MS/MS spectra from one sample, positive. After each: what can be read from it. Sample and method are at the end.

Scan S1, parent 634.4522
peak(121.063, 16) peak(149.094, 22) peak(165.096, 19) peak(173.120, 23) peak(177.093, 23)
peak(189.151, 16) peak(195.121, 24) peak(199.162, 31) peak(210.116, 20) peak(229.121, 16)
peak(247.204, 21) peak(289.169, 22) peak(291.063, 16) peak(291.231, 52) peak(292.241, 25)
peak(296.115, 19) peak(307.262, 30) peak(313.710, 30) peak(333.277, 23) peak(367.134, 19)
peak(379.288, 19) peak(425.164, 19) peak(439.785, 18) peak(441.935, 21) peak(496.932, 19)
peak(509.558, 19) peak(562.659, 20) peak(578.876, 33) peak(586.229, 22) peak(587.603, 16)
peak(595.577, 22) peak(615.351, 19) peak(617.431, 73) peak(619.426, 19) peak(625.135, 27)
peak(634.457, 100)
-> Ion formula probably C33H64NO10+. A better scan would help confirm this. Eluted at 6.4 min.

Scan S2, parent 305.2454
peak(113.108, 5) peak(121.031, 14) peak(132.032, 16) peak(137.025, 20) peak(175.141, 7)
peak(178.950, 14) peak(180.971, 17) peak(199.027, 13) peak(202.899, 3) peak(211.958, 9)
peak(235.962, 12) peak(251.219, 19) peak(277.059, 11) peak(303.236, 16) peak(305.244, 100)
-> Composition C18H34NaO2+; not identified further. This ion alone may not settle the call. Eluted at 6.4 min.

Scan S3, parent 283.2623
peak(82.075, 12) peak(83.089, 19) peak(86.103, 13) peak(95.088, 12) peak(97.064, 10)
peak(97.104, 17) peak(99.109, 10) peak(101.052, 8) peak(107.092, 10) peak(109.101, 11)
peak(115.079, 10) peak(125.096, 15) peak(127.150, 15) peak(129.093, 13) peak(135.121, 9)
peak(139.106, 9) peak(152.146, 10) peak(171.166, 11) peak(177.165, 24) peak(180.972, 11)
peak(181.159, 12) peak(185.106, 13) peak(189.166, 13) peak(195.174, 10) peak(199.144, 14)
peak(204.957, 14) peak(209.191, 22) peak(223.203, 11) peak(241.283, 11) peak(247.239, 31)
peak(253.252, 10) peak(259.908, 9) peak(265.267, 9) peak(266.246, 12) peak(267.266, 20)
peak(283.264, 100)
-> Ion formula probably C18H35O2+. Much of the strong signal is not assigned to this ion. Eluted at 6.4 min.

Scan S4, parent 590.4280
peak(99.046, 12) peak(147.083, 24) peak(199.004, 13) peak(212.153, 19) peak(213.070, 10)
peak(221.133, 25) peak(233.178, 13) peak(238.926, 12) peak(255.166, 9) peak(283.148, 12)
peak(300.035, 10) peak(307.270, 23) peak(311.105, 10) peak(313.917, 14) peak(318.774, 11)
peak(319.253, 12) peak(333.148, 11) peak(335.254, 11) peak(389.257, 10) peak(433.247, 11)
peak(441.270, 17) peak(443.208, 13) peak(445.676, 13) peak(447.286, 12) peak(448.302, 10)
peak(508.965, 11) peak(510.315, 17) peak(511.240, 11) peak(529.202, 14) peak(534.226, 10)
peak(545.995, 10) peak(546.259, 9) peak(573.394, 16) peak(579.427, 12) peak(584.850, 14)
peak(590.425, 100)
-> Ion formula probably C31H60NO9+. A better scan would help confirm this. Eluted at 6.4 min.

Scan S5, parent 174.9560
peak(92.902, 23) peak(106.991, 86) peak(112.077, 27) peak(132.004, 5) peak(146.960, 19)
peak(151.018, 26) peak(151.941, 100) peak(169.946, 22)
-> Reads as inorganic or metal-containing ion. A better scan would help confirm this. Confidence 0.54. Eluted at 6.4 min.

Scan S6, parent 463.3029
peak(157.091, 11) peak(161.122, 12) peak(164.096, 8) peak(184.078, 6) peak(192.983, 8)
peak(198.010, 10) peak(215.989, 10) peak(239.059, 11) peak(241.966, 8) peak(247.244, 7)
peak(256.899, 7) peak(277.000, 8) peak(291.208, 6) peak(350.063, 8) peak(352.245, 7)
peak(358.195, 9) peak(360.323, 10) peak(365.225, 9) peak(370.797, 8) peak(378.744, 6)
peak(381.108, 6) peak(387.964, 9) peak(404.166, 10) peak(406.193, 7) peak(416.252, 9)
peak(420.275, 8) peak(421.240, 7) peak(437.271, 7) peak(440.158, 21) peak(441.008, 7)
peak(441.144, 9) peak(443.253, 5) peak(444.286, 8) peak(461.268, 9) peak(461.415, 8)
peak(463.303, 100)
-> Ion formula probably C27H43O6+. A better scan would help confirm this. Eluted at 6.4 min.

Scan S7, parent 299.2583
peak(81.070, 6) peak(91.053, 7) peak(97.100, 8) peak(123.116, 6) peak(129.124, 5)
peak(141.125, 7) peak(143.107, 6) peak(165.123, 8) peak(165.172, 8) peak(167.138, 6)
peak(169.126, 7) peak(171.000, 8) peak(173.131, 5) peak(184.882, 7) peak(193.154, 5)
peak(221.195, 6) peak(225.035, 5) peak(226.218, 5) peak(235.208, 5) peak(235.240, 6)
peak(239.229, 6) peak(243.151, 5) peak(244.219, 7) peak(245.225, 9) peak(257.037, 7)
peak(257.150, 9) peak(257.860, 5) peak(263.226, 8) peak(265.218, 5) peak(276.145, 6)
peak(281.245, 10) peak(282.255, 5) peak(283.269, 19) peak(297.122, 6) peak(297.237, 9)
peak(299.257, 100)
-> Ion formula probably C18H35O3+. Eluted at 6.5 min.

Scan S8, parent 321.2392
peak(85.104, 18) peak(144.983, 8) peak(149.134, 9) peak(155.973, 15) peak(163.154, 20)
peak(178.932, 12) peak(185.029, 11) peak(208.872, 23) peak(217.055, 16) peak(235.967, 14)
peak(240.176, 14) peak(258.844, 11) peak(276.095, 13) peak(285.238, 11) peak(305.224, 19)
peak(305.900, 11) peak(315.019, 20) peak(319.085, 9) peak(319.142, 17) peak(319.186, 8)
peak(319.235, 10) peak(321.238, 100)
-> Ion formula probably C18H34NaO3+. This ion alone may not settle the call. Much of the strong signal is not assigned to this ion. Eluted at 6.5 min.

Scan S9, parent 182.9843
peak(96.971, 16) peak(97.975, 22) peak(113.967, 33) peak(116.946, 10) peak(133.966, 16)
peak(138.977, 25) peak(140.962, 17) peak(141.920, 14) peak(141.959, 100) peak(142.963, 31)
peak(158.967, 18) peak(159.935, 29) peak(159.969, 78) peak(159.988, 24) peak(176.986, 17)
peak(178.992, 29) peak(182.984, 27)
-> Reads as inorganic or metal-containing ion. A better scan would help confirm this. Confidence 0.70. Eluted at 6.5 min.

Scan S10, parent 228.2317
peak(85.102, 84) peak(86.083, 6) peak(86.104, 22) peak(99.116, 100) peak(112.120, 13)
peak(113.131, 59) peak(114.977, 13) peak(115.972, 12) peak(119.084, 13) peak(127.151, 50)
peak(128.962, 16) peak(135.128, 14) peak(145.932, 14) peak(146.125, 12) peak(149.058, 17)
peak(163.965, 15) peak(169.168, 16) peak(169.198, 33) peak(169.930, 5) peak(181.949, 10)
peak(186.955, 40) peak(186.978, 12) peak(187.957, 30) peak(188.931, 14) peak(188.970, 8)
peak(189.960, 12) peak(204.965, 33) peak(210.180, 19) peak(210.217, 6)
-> Ion formula probably C14H30NO+. Much of the strong signal is not assigned to this ion. Eluted at 6.5 min.

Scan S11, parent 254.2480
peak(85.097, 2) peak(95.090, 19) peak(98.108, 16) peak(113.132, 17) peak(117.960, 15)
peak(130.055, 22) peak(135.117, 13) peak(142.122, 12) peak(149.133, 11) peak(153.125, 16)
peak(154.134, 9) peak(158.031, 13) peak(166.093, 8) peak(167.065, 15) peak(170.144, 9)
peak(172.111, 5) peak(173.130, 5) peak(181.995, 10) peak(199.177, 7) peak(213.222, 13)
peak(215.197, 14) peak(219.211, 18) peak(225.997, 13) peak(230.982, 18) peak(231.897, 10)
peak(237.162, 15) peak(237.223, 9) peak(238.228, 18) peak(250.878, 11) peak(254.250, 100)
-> Losses from the precursor: H2O + NH3 to 219.211. Low-mass fragments fit 113.132 C8H17+. Eluted at 6.5 min.

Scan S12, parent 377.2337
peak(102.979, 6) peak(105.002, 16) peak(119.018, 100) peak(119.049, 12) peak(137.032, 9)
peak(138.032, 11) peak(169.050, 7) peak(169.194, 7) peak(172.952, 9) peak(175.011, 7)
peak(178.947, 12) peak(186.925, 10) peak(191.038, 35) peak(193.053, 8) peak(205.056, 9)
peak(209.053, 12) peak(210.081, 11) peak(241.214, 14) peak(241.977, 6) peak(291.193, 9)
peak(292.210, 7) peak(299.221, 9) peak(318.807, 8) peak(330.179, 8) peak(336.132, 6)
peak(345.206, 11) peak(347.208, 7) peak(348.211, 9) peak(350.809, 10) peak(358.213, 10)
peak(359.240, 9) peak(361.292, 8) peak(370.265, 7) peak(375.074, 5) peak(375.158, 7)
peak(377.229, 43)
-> Ion formula probably C19H37O5S+. A better scan would help confirm this. Eluted at 6.6 min.

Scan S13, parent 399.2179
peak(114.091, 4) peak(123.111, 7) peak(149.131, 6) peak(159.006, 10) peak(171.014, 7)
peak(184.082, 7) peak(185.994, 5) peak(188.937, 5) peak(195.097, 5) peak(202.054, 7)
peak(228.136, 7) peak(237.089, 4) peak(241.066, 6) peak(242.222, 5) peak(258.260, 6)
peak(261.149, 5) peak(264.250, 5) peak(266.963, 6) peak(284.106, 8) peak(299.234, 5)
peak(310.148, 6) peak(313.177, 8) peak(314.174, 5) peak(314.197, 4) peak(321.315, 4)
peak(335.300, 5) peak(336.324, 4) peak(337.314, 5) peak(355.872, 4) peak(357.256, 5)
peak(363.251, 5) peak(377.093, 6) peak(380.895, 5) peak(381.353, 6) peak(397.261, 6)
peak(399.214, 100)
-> Ion formula probably C24H31O5+. A better scan would help confirm this. Eluted at 6.6 min.

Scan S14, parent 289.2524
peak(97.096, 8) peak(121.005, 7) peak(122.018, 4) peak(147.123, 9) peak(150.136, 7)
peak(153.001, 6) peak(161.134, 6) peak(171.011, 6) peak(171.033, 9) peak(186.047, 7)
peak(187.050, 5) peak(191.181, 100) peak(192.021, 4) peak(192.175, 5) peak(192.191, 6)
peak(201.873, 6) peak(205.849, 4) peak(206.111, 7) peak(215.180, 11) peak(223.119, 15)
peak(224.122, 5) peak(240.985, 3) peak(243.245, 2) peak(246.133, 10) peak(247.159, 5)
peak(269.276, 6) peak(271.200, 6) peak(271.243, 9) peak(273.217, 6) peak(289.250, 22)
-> Likely formula C20H32O ([M+H]+, ion C20H33O+). Confidence 0.77. Eluted at 6.6 min.
Ranked candidates: C=C1CCC2C(C)(C)CCCC2(C)C1CC=C(CO)CCO as [M+H-H2O]+ 12%; CC1=CC(O)CC(C)=CCC2(C)CCC(=C(C)C)C2CC1 as [M+H]+ 7%; C=C1CCC2C(C)(C)CCCC2(C)C1CC(O)C(C)=CCO as [M+H-H2O]+ 6%; Physacoztomatin, CC(=CCO)C(O)CC1C(C)=CCC2C(C)(C)CCCC12C as [M+H-H2O]+ 5%; not listed 70%
Peak formulas, by exact mass: 289.250 precursor; 271.243 C20H31+ loss of H2O; 215.180 C16H23+ loss of C4H10O; 191.181 C14H23+ loss of C6H10O

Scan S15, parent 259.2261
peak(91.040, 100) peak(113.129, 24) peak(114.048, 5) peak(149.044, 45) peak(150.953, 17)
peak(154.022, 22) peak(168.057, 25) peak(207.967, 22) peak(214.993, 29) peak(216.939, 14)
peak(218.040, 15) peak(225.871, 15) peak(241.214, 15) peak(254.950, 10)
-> Ion formula probably C15H31O3+. A better scan would help confirm this. Much of the strong signal is not assigned to this ion. Eluted at 6.7 min.

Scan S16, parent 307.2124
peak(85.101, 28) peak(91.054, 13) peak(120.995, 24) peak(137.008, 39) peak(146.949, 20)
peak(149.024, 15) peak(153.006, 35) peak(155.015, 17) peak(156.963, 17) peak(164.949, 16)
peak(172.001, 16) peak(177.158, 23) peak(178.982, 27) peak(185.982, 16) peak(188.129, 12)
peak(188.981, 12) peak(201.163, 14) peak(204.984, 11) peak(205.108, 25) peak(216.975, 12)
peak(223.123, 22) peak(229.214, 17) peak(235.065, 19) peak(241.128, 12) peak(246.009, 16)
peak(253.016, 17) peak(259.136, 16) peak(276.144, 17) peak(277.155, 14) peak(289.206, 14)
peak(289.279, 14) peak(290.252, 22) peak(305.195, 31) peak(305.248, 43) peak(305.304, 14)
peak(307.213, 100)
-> Low-mass fragments fit 91.054 C7H7+, 85.101 C6H13+. Eluted at 6.7 min.

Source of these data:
Organism or sample type: Homo sapiens
Instrument: maXis
Preparation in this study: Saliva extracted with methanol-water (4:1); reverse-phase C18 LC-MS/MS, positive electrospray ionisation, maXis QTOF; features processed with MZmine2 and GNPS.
Material: saliva
Extract: methanol-water (4:1)
Method: C18 reverse phase, ESI positive, maXis
Project: Children Saliva
Accession: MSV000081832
